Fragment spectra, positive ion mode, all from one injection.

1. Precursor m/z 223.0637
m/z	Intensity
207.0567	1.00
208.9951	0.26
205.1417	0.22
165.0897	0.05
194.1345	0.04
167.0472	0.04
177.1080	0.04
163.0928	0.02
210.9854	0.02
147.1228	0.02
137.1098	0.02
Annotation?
Likely siloxane background ion. A better scan would help confirm this. Eluted at 647 s.

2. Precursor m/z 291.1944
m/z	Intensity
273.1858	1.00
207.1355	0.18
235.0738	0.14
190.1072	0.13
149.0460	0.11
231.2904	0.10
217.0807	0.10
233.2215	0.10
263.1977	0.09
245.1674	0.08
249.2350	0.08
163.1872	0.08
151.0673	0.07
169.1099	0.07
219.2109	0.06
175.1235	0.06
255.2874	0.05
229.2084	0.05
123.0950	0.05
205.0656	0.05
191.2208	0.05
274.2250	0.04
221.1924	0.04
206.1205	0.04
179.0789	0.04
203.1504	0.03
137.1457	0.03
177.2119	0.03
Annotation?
Best ion formula, uncertain: C18H27O3+. A better scan would help confirm this. Eluted at 649 s.
Peak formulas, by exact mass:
- 219.2109: C16H27+ (C2O3 lost)
- 273.1858: C18H25O2+ (H2O lost)

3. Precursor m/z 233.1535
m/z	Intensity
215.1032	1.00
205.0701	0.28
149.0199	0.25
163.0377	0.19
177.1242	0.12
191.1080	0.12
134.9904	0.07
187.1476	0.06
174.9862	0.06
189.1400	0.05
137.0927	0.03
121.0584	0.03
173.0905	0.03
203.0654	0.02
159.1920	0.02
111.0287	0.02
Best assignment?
Ion formula C15H21O2+; adduct and structure open. A better scan would help confirm this. Much of the strong signal is not assigned to this ion. Eluted at 650 s.

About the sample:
Organism: Homo sapiens
MS platform: LTQ Orbitrap Velos
Preparation in this study: MPLEx chloroform/methanol extraction of cells; lipid (organic) phase dried and analysed by LC-MS/MS on an LTQ Orbitrap Velos, HSS T3 column, positive mode.
Sample metadata: method: lipidomics LC-MS/MS, positive mode, HSS T3, LTQ Orbitrap Velos; material: primary lung fibroblasts; treatment: icMERS-CoV infection; time: 0 h
Data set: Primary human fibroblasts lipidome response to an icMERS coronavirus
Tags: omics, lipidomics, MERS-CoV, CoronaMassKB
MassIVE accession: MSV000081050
